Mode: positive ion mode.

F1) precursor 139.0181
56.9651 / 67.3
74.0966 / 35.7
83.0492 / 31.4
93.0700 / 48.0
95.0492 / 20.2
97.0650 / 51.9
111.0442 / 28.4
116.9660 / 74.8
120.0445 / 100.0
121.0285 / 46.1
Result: Not annotated. RT = 3.7 min

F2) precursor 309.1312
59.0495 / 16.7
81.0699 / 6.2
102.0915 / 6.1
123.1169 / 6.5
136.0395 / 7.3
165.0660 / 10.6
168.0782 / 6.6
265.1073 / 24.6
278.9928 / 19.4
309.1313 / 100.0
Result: Fragments with one fitting formula: 123.1169 C9H15+, 102.0915 C5H12NO+, 81.0699 C6H9+, 59.0495 C3H7O+. RT = 3.7 min

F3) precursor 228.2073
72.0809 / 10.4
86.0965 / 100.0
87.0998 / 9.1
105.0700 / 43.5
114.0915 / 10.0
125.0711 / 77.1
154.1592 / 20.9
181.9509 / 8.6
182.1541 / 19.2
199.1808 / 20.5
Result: Ion formula probably C12H26N3O+. This scan alone may not settle the call. Estimated probability 0.88. RT = 3.7 min.
Fragment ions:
- 72.0809 = C4H10N+ loss of C8H16N2O
- 86.0965 = C5H12N+ loss of C7H14N2O
- 105.0700 = C8H9+ loss of C4H17N3O
- 114.0915 = C6H12NO+ loss of C6H14N2
- 125.0711 = C6H9N2O+ loss of C6H17N
- 154.1592 = C10H20N+ loss of C2H6N2O
- 182.1541 = C11H20NO+ loss of CH6N2
- 199.1808 = C11H23N2O+ loss of CH3N

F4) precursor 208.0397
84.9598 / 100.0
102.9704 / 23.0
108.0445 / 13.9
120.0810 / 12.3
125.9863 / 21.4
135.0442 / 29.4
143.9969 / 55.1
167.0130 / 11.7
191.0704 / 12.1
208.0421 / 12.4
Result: Unassigned. RT = 3.7 min

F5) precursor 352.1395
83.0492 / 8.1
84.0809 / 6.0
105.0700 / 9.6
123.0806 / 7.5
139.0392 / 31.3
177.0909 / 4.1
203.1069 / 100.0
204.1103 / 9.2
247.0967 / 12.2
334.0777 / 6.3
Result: Ion formula probably C17H22NO7+. Estimated probability 0.89. RT = 3.7 min.
Fragment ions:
- 83.0492 = C5H7O+
- 84.0809 = C5H10N+
- 105.0700 = C8H9+
- 123.0806 = C8H11O+
- 139.0392 = C7H7O3+
- 177.0909 = C11H13O2+ loss of C6H9NO5
- 203.1069 = C13H15O2+ loss of C4H7NO5
- 247.0967 = C14H15O4+ loss of C3H7NO3

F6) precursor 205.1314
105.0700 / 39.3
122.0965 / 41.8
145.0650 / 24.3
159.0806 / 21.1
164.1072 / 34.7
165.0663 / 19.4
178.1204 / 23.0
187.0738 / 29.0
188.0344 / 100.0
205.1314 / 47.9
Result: Ion formula probably C10H18N2NaO+. This scan alone may not settle the call. RT = 3.7 min

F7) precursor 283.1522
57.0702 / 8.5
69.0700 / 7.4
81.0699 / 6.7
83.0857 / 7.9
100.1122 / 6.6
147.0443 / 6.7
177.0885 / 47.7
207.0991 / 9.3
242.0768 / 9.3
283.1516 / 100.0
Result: Ion formula probably C13H24NaO5+. This ion alone may not settle the call. Estimated probability 0.76. RT = 3.8 min.
Fragment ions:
- 57.0702 = C4H9+
- 69.0700 = C5H9+
- 81.0699 = C6H9+
- 83.0857 = C6H11+
- 177.0885 = C9H14NaO2+ loss of C4H10O3
- 207.0991 = C10H16NaO3+ loss of C3H8O2
- 283.1516 = precursor

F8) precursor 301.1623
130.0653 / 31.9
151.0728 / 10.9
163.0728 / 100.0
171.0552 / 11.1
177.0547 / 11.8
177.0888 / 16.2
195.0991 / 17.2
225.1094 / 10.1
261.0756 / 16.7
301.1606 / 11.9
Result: Likely formula C11H20N6O4 ([M+H]+, ion C11H21N6O4+). Estimated probability 0.86. RT = 3.8 min.
Chance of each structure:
- COCNc1nc(N(CO)COC)nc(N(CO)COC)n1 as [M+H-H2O]+ 18%
- COCNc1nc(NC(C)=O)nc(N(COC)COC)n1 as [M+H]+ 7%
- COCN(CO)c1nc(NCO)nc(N(COC)COC)n1 as [M+H-H2O]+ 6%
- COCNc1nc(N(C)COC)nc(N(C=O)COC)n1 as [M+H]+ 4%
- something else 65%
Fragment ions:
- 163.0728 = C6H7N6+ loss of C5H14O4
- 177.0888 = C9H11N3O+•
- 195.0991 = C7H11N6O+ loss of C4H10O3
- 225.1094 = C8H13N6O2+ loss of C3H8O2
- 301.1606 = precursor

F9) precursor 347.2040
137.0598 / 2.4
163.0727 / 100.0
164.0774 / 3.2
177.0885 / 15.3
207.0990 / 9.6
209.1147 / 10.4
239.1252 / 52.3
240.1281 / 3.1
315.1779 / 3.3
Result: [M+H]+ of C13H26N6O5; best candidate, uncertain: COCNc1nc(N(COC)COC)nc(N(COC)COC)n1. Likely class: Triazines. Estimated probability 0.69. RT = 3.8 min.
Chance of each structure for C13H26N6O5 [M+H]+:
- COCNc1nc(N(COC)COC)nc(N(COC)COC)n1 69%
- something else 31%
Fragment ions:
- 163.0727 = C6H7N6+ loss of C7H20O5
- 177.0885 = C7H9N6+ loss of C6H18O5

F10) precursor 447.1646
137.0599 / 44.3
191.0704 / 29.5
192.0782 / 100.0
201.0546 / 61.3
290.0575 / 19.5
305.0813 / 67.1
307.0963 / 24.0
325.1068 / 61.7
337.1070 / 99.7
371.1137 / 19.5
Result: Likely formula C21H28O9 ([M+Na]+, ion C21H28NaO9+). This scan alone may not settle the call. Estimated probability 0.72. RT = 3.8 min.
Fragment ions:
- 137.0599 = C8H9O2+
- 191.0704 = C11H11O3+
- 192.0782 = C11H12O3+•
- 201.0546 = C12H9O3+
- 305.0813 = C19H13O4+ loss of C2H15NaO5
- 307.0963 = C19H15O4+ loss of C2H13NaO5
- 325.1068 = C19H17O5+ loss of C2H11NaO4
- 337.1070 = C20H17O5+ loss of CH11NaO4

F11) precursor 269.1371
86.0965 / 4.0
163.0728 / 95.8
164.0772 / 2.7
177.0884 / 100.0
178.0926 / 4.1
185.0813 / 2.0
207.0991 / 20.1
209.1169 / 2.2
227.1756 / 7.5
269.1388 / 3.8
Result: Ion formula probably C14H21O5+. This scan alone may not settle the call. Some main peaks are unassigned, so the spectrum may be mixed. RT = 3.8 min

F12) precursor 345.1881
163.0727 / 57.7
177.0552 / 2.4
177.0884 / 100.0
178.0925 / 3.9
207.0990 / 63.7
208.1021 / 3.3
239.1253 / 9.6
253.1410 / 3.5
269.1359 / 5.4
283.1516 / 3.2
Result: Ion formula probably C15H30NaO7+. This ion alone may not settle the call. Estimated probability 0.59. RT = 3.8 min.
Fragment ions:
- 239.1253 = C11H20NaO4+ loss of C4H10O3
- 269.1359 = C12H22NaO5+ loss of C3H8O2

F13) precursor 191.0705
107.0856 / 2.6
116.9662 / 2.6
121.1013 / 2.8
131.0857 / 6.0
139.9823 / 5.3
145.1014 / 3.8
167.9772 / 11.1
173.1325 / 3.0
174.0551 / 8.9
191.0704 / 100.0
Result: Ion formula probably C11H11O3+. This scan alone may not settle the call. RT = 3.8 min

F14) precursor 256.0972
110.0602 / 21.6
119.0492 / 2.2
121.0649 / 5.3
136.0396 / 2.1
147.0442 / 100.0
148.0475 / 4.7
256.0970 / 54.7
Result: Tentatively N-(3-hydroxyphenyl)-3-(4-hydroxyphenyl)prop-2-enamide, O=C(C=Cc1ccc(O)cc1)Nc1cccc(O)c1 or a related isomer (C15H13NO3, [M+H]+). Likely class: Cinnamic acids and derivatives. Estimated probability 0.51. RT = 3.9 min.
Chance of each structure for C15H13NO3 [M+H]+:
- N,3-bis(4-hydroxyphenyl)prop-2-enamide, O=C(C=Cc1ccc(O)cc1)Nc1ccc(O)cc1 18%
- N-(3-hydroxyphenyl)-3-(4-hydroxyphenyl)prop-2-enamide, O=C(C=Cc1ccc(O)cc1)Nc1cccc(O)c1 4%
- something else 78%
Fragment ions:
- 110.0602 = C6H8NO+ loss of C9H6O2
- 121.0649 = C8H9O+ loss of C7H5NO2
- 147.0442 = C9H7O2+ loss of C6H7NO
- 256.0970 = precursor

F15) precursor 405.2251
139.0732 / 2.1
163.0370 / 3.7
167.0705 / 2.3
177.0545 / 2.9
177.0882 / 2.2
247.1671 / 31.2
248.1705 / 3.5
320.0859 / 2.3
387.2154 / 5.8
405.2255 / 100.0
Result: Likely formula C21H34O6 ([M+Na]+, ion C21H34NaO6+). Estimated probability 0.85. RT = 3.9 min.
Chance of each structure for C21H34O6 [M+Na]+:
- BCA 6, CC(CCC(O)C(C)(C)O)C1=CCC(C)(O)C1CC1=C(O)C(O)CCC1=O 10%
- Bicycloalternarene B, CC(=CCCC(C)(O)C1CC2=C(CCC(O)C2=O)O1)CCC(O)C(C)(C)O 5%
- Bicycloalternarene A, CC(C)=CCCC(C)(O)C(O)CCC(C)(O)C1CC2=C(CCC(O)C2=O)O1 4%
- something else 81%
Fragment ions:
- 139.0732 = C6H12NaO2+
- 163.0370 = C7H8NaO3+
- 167.0705 = C9H11O3+
- 177.0545 = C10H9O3+
- 177.0882 = C9H14NaO2+
- 247.1671 = C14H24NaO2+ loss of C7H10O4
- 387.2154 = C21H32NaO5+ loss of H2O
- 405.2255 = precursor

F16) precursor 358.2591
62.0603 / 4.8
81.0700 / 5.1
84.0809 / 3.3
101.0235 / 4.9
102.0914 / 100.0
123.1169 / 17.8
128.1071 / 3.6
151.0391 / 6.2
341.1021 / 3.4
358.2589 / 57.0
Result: Ion formula probably C19H36NO5+. Estimated probability 0.61. RT = 3.9 min.
Chance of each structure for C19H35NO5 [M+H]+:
- CCCCOC(=O)CCC(=O)OC1CC(C)(C)N(CCO)C(C)(C)C1 (in silico) 12%
- something else 88%
Fragment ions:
- 62.0603 = C2H8NO+
- 81.0700 = C6H9+
- 101.0235 = C4H5O3+
- 102.0914 = C5H12NO+
- 123.1169 = C9H15+
- 151.0391 = C8H7O3+
- 358.2589 = precursor

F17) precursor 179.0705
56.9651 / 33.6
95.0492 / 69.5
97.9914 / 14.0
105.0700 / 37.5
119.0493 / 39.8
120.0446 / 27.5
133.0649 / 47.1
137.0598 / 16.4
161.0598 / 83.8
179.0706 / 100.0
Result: Likely formula C10H10O3 ([M+H]+, ion C10H11O3+). Estimated probability 0.88. RT = 3.9 min.
Fragment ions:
- 95.0492 = C6H7O+ loss of C4H4O2
- 105.0700 = C8H9+ loss of C2H2O3
- 119.0493 = C8H7O+ loss of C2H4O2
- 133.0649 = C9H9O+ loss of CH2O2
- 137.0598 = C8H9O2+ loss of C2H2O
- 161.0598 = C10H9O2+ loss of H2O
- 179.0706 = precursor

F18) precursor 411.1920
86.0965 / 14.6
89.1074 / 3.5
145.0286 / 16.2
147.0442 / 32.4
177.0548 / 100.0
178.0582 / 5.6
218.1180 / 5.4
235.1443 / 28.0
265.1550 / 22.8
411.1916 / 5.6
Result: Likely COc1cc(C=CC(=O)NCCCCNC(=O)C=Cc2ccc(O)cc2)ccc1O (C23H26N2O5, [M+H]+). Likely class: Cinnamic acids and derivatives. Estimated probability 0.71. RT = 3.9 min.
Chance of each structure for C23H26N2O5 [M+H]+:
- COc1cc(C=CC(=O)NCCCCNC(=O)C=Cc2ccc(O)cc2)ccc1O 71%
- Coumaroyl feruloylputrescine, COc1cc(C=CC(=O)N(CCCCN)C(=O)C=Cc2ccc(O)cc2)ccc1O 4%
- something else 25%
Fragment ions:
- 86.0965 = C5H12N+
- 145.0286 = C9H5O2+
- 147.0442 = C9H7O2+ coumaroyl acylium
- 177.0548 = C10H9O3+ feruloyl acylium
- 218.1180 = C13H16NO2+ loss of C10H11NO3
- 235.1443 = C13H19N2O2+ loss of C10H8O3
- 265.1550 = C14H21N2O3+ loss of C9H6O2
- 411.1916 = precursor

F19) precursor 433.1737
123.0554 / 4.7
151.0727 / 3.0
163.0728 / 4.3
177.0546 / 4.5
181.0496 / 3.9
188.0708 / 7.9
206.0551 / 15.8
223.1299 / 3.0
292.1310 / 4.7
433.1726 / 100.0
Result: Ion formula probably C23H26N2NaO5+. Estimated probability 0.68. RT = 3.9 min.
Fragment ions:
- 123.0554 = C6H7N2O+
- 151.0727 = C7H12NaO2+
- 163.0728 = C8H12NaO2+
- 177.0546 = C10H9O3+
- 181.0496 = C9H9O4+
- 188.0708 = C11H10NO2+
- 206.0551 = C9H11NaO4+•
- 292.1310 = C17H19NNaO2+ loss of C6H7NO3
- 433.1726 = precursor

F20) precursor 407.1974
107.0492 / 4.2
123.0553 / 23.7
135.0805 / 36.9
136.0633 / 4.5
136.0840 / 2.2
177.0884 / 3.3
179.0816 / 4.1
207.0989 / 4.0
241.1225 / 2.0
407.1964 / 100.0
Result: Ion formula probably C24H27N2O4+. Estimated probability 0.69. RT = 3.9 min.
Chance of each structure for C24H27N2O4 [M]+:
- CC(C)(c1ccc(O)cc1)c1ccc(OCC(O)C[n+]2cccc(C(N)=O)c2)cc1 (in silico) 15%
- something else 85%
Fragment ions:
- 107.0492 = C7H7O+
- 123.0553 = C6H7N2O+
- 135.0805 = C9H11O+
- 136.0633 = C7H8N2O+•
- 179.0816 = C9H11N2O2+
- 241.1225 = C16H17O2+ loss of C8H10N2O2
- 407.1964 = precursor

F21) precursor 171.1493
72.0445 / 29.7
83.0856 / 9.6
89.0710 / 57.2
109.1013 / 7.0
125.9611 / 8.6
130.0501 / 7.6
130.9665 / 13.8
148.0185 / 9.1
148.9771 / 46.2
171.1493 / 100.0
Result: [M+H]+ of C9H18N2O; best candidate, uncertain: 3-Cyclohexyl-1,1-dimethylurea, CN(C)C(=O)NC1CCCCC1. Estimated probability 0.57. RT = 4.0 min.
Chance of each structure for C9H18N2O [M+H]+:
- 3-Cyclohexyl-1,1-dimethylurea, CN(C)C(=O)NC1CCCCC1 57%
- something else 43%
Fragment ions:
- 72.0445 = C3H6NO+ loss of C6H13N
- 83.0856 = C6H11+ loss of C3H8N2O
- 89.0710 = C3H9N2O+ loss of C6H10
- 109.1013 = C8H13+ loss of CH6N2O
- 171.1493 = precursor

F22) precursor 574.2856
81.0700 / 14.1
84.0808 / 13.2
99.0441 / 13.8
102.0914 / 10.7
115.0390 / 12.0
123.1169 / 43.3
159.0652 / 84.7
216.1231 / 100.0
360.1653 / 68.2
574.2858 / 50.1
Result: Ion formula probably C27H44NO12+. Estimated probability 0.78. RT = 4.0 min.
Fragment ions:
- 81.0700 = C6H9+
- 84.0808 = C5H10N+
- 99.0441 = C5H7O2+
- 102.0914 = C5H12NO+
- 115.0390 = C5H7O3+
- 123.1169 = C9H15+
- 159.0652 = C7H11O4+
- 216.1231 = C10H18NO4+
- 360.1653 = C16H26NO8+
- 574.2858 = precursor

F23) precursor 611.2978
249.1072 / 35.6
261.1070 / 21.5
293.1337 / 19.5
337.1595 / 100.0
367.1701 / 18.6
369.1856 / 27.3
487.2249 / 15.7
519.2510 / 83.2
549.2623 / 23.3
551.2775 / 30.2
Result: Precursor loses C2H4O2 to 551.2775. RT = 4.0 min

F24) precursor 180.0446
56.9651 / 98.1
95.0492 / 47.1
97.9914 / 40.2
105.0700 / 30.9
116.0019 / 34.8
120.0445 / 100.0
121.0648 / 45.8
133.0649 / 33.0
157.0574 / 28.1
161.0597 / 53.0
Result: Fragments with one fitting formula: 105.0700 C8H9+. RT = 4.0 min

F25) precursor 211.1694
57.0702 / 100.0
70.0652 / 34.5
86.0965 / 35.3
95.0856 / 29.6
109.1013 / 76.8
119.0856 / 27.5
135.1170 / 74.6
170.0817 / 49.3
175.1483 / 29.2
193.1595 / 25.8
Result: Precursor loses H2O to 193.1595, 2 H2O to 175.1483. Fragments with one fitting formula: 135.1170 C10H15+, 109.1013 C8H13+, 95.0856 C7H11+, 57.0702 C4H9+. RT = 4.0 min

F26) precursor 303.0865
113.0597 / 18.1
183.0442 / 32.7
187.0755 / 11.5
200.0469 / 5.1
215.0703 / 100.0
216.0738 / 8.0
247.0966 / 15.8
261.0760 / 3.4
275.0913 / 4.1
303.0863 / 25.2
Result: Tentatively COc1cc(C=O)cc(-c2cc(C=O)cc(OC)c2O)c1O or a related isomer (C16H14O6, [M+H]+). Estimated probability 0.51. RT = 4.0 min.
Chance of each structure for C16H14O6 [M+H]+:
- COc1cc(C=O)cc(-c2cc(C=O)cc(OC)c2O)c1O 42%
- something else 58%
Fragment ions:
- 113.0597 = C6H9O2+ loss of C10H6O4
- 183.0442 = C12H7O2+ loss of C4H8O4
- 187.0755 = C12H11O2+ loss of C4H4O4
- 215.0703 = C13H11O3+ loss of C3H4O3
- 247.0966 = C14H15O4+ loss of C2O2
- 275.0913 = C15H15O5+ loss of CO
- 303.0863 = precursor

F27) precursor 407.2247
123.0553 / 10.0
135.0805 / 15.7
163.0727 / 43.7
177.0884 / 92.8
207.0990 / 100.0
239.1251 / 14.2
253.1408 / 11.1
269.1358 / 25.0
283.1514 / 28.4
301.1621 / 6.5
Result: Likely formula C15H30N6O7 ([M+H]+, ion C15H31N6O7+). Estimated probability 0.75. RT = 4.0 min.
Chance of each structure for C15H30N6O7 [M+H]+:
- COCOCN(COC)c1nc(N(CO)COC)nc(N(COC)COC)n1 49%
- something else 51%
Fragment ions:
- 123.0553 = C6H7N2O+
- 135.0805 = C9H11O+
- 163.0727 = C6H7N6+
- 177.0884 = C7H9N6+
- 207.0990 = C8H11N6O+
- 301.1621 = C11H21N6O4+ loss of C4H10O3

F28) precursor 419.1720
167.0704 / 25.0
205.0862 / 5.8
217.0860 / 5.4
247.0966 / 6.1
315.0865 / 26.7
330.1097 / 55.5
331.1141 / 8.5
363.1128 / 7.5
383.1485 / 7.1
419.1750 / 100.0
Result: Not annotated. RT = 4.1 min

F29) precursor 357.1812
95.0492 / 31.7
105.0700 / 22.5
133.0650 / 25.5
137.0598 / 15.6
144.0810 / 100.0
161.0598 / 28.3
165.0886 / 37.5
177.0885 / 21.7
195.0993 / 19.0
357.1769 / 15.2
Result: Ion formula probably C20H25N2O4+. This scan alone may not settle the call. Estimated probability 0.75. RT = 4.1 min.
Fragment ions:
- 95.0492 = C6H7O+
- 105.0700 = C8H9+
- 133.0650 = C9H9O+
- 137.0598 = C8H9O2+
- 144.0810 = C10H10N+
- 161.0598 = C10H9O2+ loss of C10H16N2O2
- 357.1769 = precursor

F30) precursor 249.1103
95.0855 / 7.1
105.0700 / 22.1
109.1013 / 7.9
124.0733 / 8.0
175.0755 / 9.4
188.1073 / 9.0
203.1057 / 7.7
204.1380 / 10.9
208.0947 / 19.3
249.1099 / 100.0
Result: Likely formula C12H18O4 ([M+Na]+, ion C12H18NaO4+). This scan alone may not settle the call. Estimated probability 0.87. RT = 4.1 min.
Fragment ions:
- 95.0855 = C7H11+ loss of C5H7NaO4
- 105.0700 = C8H9+ loss of C4H9NaO4
- 109.1013 = C8H13+ loss of C4H5NaO4
- 175.0755 = C11H11O2+ loss of CH7NaO2
- 249.1099 = precursor

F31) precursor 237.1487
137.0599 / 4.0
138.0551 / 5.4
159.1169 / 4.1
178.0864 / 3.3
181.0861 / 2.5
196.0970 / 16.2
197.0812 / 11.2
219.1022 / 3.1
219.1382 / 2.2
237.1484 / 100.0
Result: Ion formula probably C14H21O3+. RT = 4.1 min

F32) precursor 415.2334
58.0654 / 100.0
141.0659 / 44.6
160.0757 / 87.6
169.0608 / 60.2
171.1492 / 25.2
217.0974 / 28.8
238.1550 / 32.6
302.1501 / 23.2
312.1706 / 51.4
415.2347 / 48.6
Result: Tentatively Tentoxin, CC(C)CC1NC(=O)C(C)N(C)C(=O)CNC(=O)C(=Cc2ccccc2)N(C)C1=O or a related isomer (C22H30N4O4, [M+H]+). Likely class: Carboxylic acids and derivatives. Estimated probability 0.67. RT = 4.1 min.
Chance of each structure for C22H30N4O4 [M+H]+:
- Tentoxin, CC(C)CC1NC(=O)C(C)N(C)C(=O)CNC(=O)C(=Cc2ccccc2)N(C)C1=O 67%
- something else 33%
Fragment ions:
- 58.0654 = C3H8N+
- 141.0659 = C6H9N2O2+
- 160.0757 = C10H10NO+
- 169.0608 = C7H9N2O3+
- 171.1492 = C9H19N2O+
- 217.0974 = C12H13N2O2+ loss of C10H18N2O2
- 238.1550 = C12H20N3O2+ loss of C10H11NO2
- 302.1501 = C16H20N3O3+ loss of C6H11NO
- 312.1706 = C18H22N3O2+ loss of C4H9NO2
- 415.2347 = precursor

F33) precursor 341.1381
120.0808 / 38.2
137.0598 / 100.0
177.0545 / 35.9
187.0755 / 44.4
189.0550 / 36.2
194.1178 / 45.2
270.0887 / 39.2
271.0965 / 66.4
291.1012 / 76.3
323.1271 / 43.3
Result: Candidate ion formulas, none certain: C12H25N2O7S+ (75% of fragment height). Precursor loses H2O to 323.1271. Fragments with one fitting formula: 120.0808 C8H10N+. RT = 4.1 min

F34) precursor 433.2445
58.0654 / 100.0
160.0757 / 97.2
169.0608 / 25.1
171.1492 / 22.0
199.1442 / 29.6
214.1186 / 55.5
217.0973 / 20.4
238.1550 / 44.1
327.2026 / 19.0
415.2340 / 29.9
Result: Tentatively CC(C)CC1NC(=O)C(C)N(C)C(=O)CNC(=O)C(C(O)c2ccccc2)N(C)C1=O or a related isomer (C22H32N4O5, [M+H]+). Likely class: Carboxylic acids and derivatives. Estimated probability 0.66. RT = 4.1 min.
Chance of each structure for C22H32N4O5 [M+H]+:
- CC(C)CC1NC(=O)C(C)N(C)C(=O)CNC(=O)C(C(O)c2ccccc2)N(C)C1=O 66%
- something else 34%
Fragment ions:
- 58.0654 = C3H8N+
- 160.0757 = C10H10NO+
- 169.0608 = C7H9N2O3+
- 171.1492 = C9H19N2O+
- 199.1442 = C10H19N2O2+
- 214.1186 = C9H16N3O3+
- 217.0973 = C12H13N2O2+
- 238.1550 = C12H20N3O2+ loss of C10H13NO3
- 327.2026 = C15H27N4O4+ loss of C7H6O
- 415.2340 = C22H31N4O4+ loss of H2O

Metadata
Instrument: Q Exactive
Study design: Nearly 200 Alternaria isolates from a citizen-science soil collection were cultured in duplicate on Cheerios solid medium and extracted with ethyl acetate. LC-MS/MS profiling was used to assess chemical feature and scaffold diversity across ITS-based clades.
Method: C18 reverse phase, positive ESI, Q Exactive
Time: 3 weeks
Material: fungal culture extract
Extract: ethyl acetate
Run type: medium control
Project: Chemical and Genetic Fungal Diversity
